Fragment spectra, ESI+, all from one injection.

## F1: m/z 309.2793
[81.070,5386] <C6H9+>,[83.086,7109] <C6H11+>,[91.054,2644] <C7H7+>,[93.069,3740] <C7H9+>,[95.086,10000] <C7H11+>,[97.065,1851] <C6H9O+>,[97.101,5239] <C7H13+>,[105.069,3296] <C8H9+>,[107.085,4194] <C8H11+>,[109.102,4124] <C8H13+>
[111.079,1238],[111.115,2019],[119.086,4189] <C9H11+ loss of C11H26O2>,[121.101,4639] <C9H13+ loss of C11H24O2>,[123.080,1277] <C8H11O+ loss of C12H26O>,[123.117,3237] <C9H15+ loss of C11H22O2>,[125.098,1427],[133.101,6787] <C10H13+ loss of C10H24O2>,[135.116,4534] <C10H15+ loss of C10H22O2>,[137.094,1628]
[137.132,2306] <C10H17+ loss of C10H20O2>,[147.117,7700] <C11H15+ loss of C9H22O2>,[148.120,1192],[149.133,3127] <C11H17+ loss of C9H20O2>,[151.111,1414] <C10H15O+ loss of C10H22O>,[161.133,4502] <C12H17+ loss of C8H20O2>,[163.146,1556],[165.128,2534] <C11H17O+ loss of C9H20O>,[165.164,1133] <C12H21+ loss of C8H16O2>,[175.148,3667]
[189.164,1993],[191.178,1720],[235.206,1199] <C16H27O+ loss of C4H10O>,[273.262,2124],[291.273,1192],[307.149,1257]
Assignment: Ion C20H37O2+, likely [M+H]+ of C20H36O2; structure open. Retention time: 9.1 min.

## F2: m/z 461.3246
[95.087,222],[121.065,190] <C8H9O+>,[123.042,382] <C5H8NaO2+>,[137.059,396] <C8H9O2+>,[137.130,233],[139.109,190] <C7H16NaO+>,[144.080,296],[181.084,192] <C8H14NaO3+>,[193.123,176] <C12H17O2+>,[197.077,303]
[223.064,183],[223.099,188],[225.064,222],[233.152,260] <C13H22NaO2+>,[235.131,353] <C12H20NaO3+>,[251.126,495] <C12H20NaO4+>,[255.121,215] <C11H20NaO5+>,[275.124,192],[361.234,2489] <C20H34NaO4+ loss of C6H12O>,[362.238,511]
[363.178,192],[401.259,179],[458.351,638],[459.329,364],[459.373,267],[461.324,10000] <precursor>
Assignment: Ion formula probably C26H46NaO5+. Another ion of the same compound would help confirm this. Retention time: 9.1 min.

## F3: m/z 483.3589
[81.070,278],[95.085,615] <C7H11+>,[106.066,270],[109.102,319],[118.064,597] <C8H8N+>,[120.044,307],[120.084,317],[121.101,293],[123.042,301],[130.065,3716] <C9H8N+>
[131.069,396],[136.075,3367] <C8H10NO+>,[137.080,298],[137.131,327],[144.081,748],[148.076,10000] <C9H10NO+>,[149.079,1316],[158.060,3467] <C10H8NO+>,[159.063,309],[164.073,482]
[165.102,376],[176.071,721] <C10H10NO2+>,[193.095,494],[209.078,322],[237.111,305],[291.271,803],[292.275,330],[320.296,1055],[345.243,870] <C22H33O3+ loss of C8H14N2>,[345.281,580]
[346.243,300],[362.308,1476],[363.308,328],[445.328,557],[446.336,395],[465.348,329]
Assignment: Ion C30H47N2O3+, likely [M+H]+ of C30H46N2O3; structure open. Retention time: 9.1 min.

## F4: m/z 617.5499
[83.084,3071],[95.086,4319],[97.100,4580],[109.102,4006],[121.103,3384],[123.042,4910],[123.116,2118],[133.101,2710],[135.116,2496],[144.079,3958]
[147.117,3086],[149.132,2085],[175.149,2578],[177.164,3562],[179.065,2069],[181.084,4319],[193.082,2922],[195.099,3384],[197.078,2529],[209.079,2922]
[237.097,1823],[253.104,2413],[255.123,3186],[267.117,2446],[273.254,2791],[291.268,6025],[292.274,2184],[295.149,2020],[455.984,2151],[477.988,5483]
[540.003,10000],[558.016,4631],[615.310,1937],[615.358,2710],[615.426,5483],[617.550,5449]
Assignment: Composition C40H73O4+; not identified further. A better scan would help confirm this. Retention time: 9.1 min.

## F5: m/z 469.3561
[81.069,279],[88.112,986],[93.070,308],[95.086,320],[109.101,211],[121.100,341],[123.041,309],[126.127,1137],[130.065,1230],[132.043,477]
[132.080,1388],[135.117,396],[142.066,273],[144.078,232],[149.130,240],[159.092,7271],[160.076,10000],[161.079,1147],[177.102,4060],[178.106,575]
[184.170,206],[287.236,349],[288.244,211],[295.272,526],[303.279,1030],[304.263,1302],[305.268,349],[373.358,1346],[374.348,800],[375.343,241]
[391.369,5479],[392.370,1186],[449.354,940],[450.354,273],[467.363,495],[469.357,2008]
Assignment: Fragments with one fitting formula: 159.092 C10H11N2+, 130.065 C9H8N+, 88.112 C5H14N+. No formula scored well. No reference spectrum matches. Retention time: 9.1 min.

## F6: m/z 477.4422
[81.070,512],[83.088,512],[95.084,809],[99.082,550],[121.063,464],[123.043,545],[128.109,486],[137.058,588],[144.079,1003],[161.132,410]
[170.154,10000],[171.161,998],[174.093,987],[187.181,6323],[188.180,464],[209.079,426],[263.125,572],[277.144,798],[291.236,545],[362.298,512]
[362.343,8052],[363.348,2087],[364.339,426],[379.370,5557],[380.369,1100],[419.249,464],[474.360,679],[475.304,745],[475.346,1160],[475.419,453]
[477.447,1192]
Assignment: Tentative formulas, best first: C30H57N2O2+ (score 0.60, explains 40%). Top candidate: [M+H]+ of C30H56N2O2. If C30H57N2O2+: assigned ions: 362.343 C24H44NO+, 187.181 C10H23N2O+, 170.154 C10H20NO+, 161.132 C12H17+, 81.070 C6H9+. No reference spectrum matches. Retention time: 9.2 min.

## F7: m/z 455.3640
[81.069,339],[94.065,309],[95.085,609] <C7H11+>,[106.066,372],[109.101,526] <C8H13+>,[118.066,728] <C8H8N+>,[120.081,394],[121.101,442] <C9H13+>,[123.117,580] <C9H15+>,[130.065,3726] <C9H8N+>
[131.068,333],[133.099,229],[135.118,275],[136.076,1943] <C8H10NO+>,[137.079,337],[137.136,215],[144.082,206],[147.117,284],[148.076,10000] <C9H10NO+>,[149.079,1104]
[161.134,295],[165.102,435] <C9H13N2O+>,[189.162,224],[273.258,209],[291.270,827],[292.274,363],[303.267,223],[320.295,1589] <C21H38NO+ loss of C8H9NO>,[321.299,354],[344.295,252]
[345.282,454],[362.307,1490] <C23H40NO2+ loss of C6H7N>,[363.312,539]
Assignment: Ion formula probably C29H47N2O2+. Retention time: 9.2 min.

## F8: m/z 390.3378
[79.054,1348] <C6H7+>,[81.035,943],[81.069,1170],[88.112,7217] <C5H14N+>,[89.115,810],[95.048,1243],[105.069,1520] <C8H9+>,[107.087,1343],[109.102,999] <C8H13+>,[117.070,965] <C9H9+>
[121.102,760] <C9H13+>,[144.082,826],[145.103,1592],[147.115,1792],[149.098,1093],[151.111,9390] <C10H15O+>,[152.116,1004],[152.143,1891] <C10H18N+>,[161.133,810] <C12H17+>,[163.150,954]
[165.128,10000] <C11H17O+>,[166.130,1204],[166.160,2157] <C11H20N+>,[170.155,2446],[173.135,1243],[175.110,1093],[177.131,787],[184.174,1215],[191.145,1936],[192.150,1042]
[198.147,959],[212.167,1248],[238.217,993] <C15H28NO+ loss of C10H16O>,[292.267,793],[303.232,3455] <C20H31O2+ loss of C5H13N>,[390.339,1476] <precursor>
Assignment: Ion formula probably C25H44NO2+. Retention time: 9.2 min.

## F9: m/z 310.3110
[79.056,626],[81.071,459],[83.086,2002] <C6H11+>,[86.060,673] <C4H8NO+>,[88.076,769] <C4H10NO+>,[95.087,1329],[97.064,2032] <C6H9O+>,[97.101,1752] <C7H13+>,[100.077,787] <C5H10NO+>,[102.091,1389] <C5H12NO+>
[107.084,1091],[109.099,1001],[111.083,1138],[111.119,507],[114.091,1353] <C6H12NO+ loss of C14H28>,[121.101,1580] <C9H13+ loss of C11H27NO>,[123.044,620],[123.079,596],[125.097,1013] <C8H13O+ loss of C12H27N>,[128.106,787]
[135.117,1323] <C10H15+ loss of C10H25NO>,[139.108,500],[149.134,1752],[177.164,608],[179.066,572],[191.178,489],[205.194,566],[237.115,483],[242.249,10000] <C15H32NO+ loss of C5H8>,[243.251,852]
[253.145,1031],[275.275,584],[310.313,679] <precursor>
Assignment: Ion formula probably C20H40NO+. Retention time: 9.2 min.

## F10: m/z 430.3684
[88.113,1797] <C5H14N+>,[109.102,1629] <C8H13+>,[121.065,10000] <C8H9O+>,[123.042,2827],[144.079,3221],[145.088,1535],[271.117,1423],[348.330,2641],[430.363,5579] <precursor>
Assignment: Ion formula probably C28H48NO2+. Retention time: 9.3 min.

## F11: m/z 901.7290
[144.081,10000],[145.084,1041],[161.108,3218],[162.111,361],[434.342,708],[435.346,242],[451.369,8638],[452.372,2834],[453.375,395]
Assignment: The ion at 451.369 would be the monomer if this is a proton-bound dimer. Fragments with one fitting formula: 161.108 C10H13N2+. No formula scored well. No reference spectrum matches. Retention time: 9.3 min.

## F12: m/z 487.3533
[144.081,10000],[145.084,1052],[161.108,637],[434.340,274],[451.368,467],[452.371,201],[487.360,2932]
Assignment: Fragments with one fitting formula: 161.108 C10H13N2+. Tentative formulas, best first: C29H47N2O4+ (score 0.24, explains 54%). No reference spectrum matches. Retention time: 9.3 min.

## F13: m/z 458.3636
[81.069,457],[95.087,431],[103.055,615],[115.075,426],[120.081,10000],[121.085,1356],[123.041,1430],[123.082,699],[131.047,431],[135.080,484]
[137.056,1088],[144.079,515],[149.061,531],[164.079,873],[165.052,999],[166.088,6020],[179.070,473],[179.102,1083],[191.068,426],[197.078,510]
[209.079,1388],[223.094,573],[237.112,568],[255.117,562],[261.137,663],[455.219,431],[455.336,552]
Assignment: Probably FA 20:1 amide of phenylalanine, C29H47NO3, as [M+H]+. Retention time: 9.4 min.

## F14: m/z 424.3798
[83.085,595] <C6H11+>,[86.096,6001] <C5H12N+>,[87.103,724],[88.111,834],[93.076,562],[95.086,1777] <C7H11+>,[107.087,892],[111.117,853] <C8H15+>,[119.089,672],[121.064,1868]
[123.041,2224],[123.117,731] <C9H15+>,[132.102,10000] <C6H14NO2+>,[137.057,608],[149.055,595],[153.052,562],[165.050,634],[179.069,931],[181.086,666] <C10H13O3+>,[193.084,840]
[207.066,524],[209.079,646],[221.078,646],[221.116,970],[223.096,562],[235.130,789],[237.109,2236],[251.090,666],[255.117,640],[275.167,588]
[277.142,769],[309.131,640],[363.213,575],[365.163,575],[367.178,588],[390.337,672] <C25H44NO2+ loss of CH6O>
Assignment: Ion C26H50NO3+, likely [M+H]+ of C26H49NO3; structure open. Class: Carboxylic acids and derivatives. Retention time: 9.4 min.

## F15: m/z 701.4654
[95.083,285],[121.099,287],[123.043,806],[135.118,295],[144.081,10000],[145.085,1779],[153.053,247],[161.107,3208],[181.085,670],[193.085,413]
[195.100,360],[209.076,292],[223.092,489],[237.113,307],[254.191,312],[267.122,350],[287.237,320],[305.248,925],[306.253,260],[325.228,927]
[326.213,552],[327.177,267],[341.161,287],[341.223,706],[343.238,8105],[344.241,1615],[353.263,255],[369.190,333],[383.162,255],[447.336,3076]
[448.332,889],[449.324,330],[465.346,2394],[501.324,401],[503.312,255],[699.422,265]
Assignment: Fragments with one fitting formula: 161.107 C10H13N2+. No formula scored well. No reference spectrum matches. Retention time: 9.4 min.

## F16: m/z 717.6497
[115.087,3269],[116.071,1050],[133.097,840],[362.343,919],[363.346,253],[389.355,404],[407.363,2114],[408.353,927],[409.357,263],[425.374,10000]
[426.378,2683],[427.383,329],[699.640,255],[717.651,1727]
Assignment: Tentative formulas, best first: C45H85N2O4+ (score 0.54, explains 69%). Top candidate: [M+H]+ of C45H84N2O4. If C45H85N2O4+: assigned ions: 425.374 C25H49N2O3+, 407.363 C25H47N2O2+, 362.343 C24H44NO+, 133.097 C5H13N2O2+, 116.071 C5H10NO2+, 115.087 C5H11N2O+. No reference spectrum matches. Retention time: 9.5 min.

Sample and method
MS platform: maXis
Sample: run type: standard; method: LC-MS/MS positive mode, maXis Q-ToF; material: synthetic N-acyl amide mixture from C20:2 fatty acid
Study: Synthetic mixtures of acyl amides
